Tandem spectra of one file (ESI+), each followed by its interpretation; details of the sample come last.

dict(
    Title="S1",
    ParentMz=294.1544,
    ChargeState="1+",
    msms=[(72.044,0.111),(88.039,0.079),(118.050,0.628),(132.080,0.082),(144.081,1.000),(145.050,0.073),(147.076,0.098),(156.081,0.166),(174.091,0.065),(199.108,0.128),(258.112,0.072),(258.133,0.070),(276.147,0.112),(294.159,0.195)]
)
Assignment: Ion C12H24NO7+, likely [M+H]+ of C12H23NO7; structure open. A better scan would help confirm this. Retention 7.3 min.
Chance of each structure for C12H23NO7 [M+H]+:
  0.44 CC(C)CC(N)C(=O)OCC(O)C(O)C(O)C(O)C=O
  0.04 CC(C)CC(N)C(=O)OCC1OC(O)C(O)C(O)C1O
  0.03 CC(C)CC(N)C(=O)OC1C(O)OC(CO)C(O)C1O
  0.03 CCC(C)C(N)C(=O)OCC(O)C(O)C(O)C(O)C=O
  0.03 CC(C)CC(N)C(=O)OC(C=O)C(O)C(O)C(O)CO
  0.43 other

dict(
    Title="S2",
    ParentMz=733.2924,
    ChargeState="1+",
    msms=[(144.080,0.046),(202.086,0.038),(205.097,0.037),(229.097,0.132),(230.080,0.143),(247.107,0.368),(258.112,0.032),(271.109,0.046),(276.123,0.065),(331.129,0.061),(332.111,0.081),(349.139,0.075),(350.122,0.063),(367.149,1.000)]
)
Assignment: Tentatively 1-beta-D-Glucopyranosyl-L-tryptophan, NC(Cc1cn(C2OC(CO)C(O)C(O)C2O)c2ccccc12)C(=O)O or a related isomer (C17H22N2O7, [2M+H]+). Another ion of the same compound would help confirm this. Retention 7.3 min.

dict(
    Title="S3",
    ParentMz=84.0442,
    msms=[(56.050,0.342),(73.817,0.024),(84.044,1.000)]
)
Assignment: Neutral losses: CO to 56.050. Ion C4H6NO+, likely [M+H]+ of C4H5NO; structure open. A better scan would help confirm this. Retention 7.2 min.
Chance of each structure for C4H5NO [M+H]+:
  0.07 3-methylideneazetidin-2-one, C=C1CNC1=O
  0.04 allyl isocyanate, C=CCN=C=O
  0.03 3-ethenylaziridin-2-one, C=CC1NC1=O
  0.86 other

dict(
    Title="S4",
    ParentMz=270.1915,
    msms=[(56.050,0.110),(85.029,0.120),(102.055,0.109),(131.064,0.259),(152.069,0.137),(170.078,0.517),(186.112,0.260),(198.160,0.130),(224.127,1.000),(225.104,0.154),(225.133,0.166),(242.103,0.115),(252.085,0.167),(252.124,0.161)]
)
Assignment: Tentative composition C12H24N5O2+. A better scan would help confirm this. Retention 7.3 min.

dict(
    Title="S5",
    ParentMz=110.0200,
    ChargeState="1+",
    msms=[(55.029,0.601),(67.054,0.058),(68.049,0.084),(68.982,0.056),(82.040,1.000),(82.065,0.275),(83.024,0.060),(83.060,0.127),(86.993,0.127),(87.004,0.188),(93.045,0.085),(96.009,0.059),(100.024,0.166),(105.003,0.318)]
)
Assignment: No annotation. Retention 7.2 min.

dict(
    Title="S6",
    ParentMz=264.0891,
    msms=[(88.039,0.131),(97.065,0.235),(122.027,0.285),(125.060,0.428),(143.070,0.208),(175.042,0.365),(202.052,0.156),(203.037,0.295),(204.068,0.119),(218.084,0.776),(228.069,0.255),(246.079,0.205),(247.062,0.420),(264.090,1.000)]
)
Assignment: Neutral losses: NH3 to 247.062, H2O to 246.079, 2 H2O to 228.069, CH2O2 to 218.084. Ion C10H18NO5S+, likely [M+H]+ of C10H17NO5S; structure open. Retention 7.1 min.

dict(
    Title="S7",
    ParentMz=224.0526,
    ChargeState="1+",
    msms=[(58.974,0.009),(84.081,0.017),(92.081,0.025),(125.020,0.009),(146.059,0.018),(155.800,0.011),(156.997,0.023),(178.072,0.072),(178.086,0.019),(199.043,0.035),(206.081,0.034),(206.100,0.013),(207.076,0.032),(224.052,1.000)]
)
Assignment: Tentative composition C8H11NNaO5+. Another ion of the same compound would help confirm this. Retention 7.2 min.

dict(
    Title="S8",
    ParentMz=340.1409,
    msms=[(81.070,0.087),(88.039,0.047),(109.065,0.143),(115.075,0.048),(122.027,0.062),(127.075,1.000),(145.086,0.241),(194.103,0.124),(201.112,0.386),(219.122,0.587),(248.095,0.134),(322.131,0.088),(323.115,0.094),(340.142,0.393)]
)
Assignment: Small ions: 145.086 C7H13O3+, 127.075 C7H11O2+, 109.065 C7H9O+, 81.070 C6H9+. Ranked ion formulas (unconfirmed): C13H26NO7S+ (92% of fragment height). Retention 7.3 min.

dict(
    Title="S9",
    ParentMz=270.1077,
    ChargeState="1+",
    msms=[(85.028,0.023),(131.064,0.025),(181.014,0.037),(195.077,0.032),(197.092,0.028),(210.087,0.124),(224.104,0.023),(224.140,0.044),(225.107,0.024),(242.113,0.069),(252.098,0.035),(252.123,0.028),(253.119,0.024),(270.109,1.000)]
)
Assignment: Neutral losses: H2O to 252.098, CO to 242.113, C2H4O2 to 210.087, C2H5NO2 to 195.077. Tentative composition C11H16N3O5+. Retention 7.2 min.

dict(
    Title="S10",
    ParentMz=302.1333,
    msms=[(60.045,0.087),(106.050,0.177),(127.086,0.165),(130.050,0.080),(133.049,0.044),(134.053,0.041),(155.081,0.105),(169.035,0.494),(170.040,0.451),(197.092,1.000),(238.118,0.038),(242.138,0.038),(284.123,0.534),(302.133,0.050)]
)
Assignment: Neutral losses: H2O to 284.123. Tentative composition C12H20N3O6+. Retention 7.2 min.

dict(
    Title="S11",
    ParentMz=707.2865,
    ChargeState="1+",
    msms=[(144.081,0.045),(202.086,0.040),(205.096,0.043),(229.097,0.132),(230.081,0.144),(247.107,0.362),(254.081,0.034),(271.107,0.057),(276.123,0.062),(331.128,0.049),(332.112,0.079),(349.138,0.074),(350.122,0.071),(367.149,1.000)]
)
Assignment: Ranked ion formulas (unconfirmed): C30H47N2O17+ (100% of fragment height). Retention 7.3 min.

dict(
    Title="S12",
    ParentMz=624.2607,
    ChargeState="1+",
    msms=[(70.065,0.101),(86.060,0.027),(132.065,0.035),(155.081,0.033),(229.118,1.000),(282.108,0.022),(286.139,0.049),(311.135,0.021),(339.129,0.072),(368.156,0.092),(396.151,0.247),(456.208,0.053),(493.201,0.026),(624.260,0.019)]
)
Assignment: Small ions: 70.065 C4H8N+. Ranked ion formulas (unconfirmed): C25H42N3O15+ (97% of fragment height). Retention 7.3 min.

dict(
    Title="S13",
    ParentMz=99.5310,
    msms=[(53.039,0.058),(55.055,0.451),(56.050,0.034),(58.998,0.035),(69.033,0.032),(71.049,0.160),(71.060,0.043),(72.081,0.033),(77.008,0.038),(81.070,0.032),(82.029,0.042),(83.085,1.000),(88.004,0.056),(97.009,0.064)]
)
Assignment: No annotation. Retention 7.2 min.

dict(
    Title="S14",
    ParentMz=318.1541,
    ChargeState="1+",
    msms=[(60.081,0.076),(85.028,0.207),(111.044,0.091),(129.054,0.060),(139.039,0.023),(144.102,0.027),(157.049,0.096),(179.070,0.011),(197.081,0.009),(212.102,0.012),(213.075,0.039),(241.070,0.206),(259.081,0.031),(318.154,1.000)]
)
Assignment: Neutral losses: C3H9N to 259.081. Tentatively the lipid CAR 7:2;O3 (C14H23NO7, [M+H]+). Retention 7.2 min.

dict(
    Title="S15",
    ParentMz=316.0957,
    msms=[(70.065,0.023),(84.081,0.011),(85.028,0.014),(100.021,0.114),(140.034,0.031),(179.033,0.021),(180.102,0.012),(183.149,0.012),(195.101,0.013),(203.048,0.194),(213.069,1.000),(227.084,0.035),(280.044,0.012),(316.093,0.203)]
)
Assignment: Ion C12H18N3O5S+, likely [M+H]+ of C12H17N3O5S; structure open. Retention 7.2 min.

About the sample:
Organism: Homo sapiens
Run details: material: meconium; method: LC-MS/MS positive, data-dependent MS2 setting IE2
Data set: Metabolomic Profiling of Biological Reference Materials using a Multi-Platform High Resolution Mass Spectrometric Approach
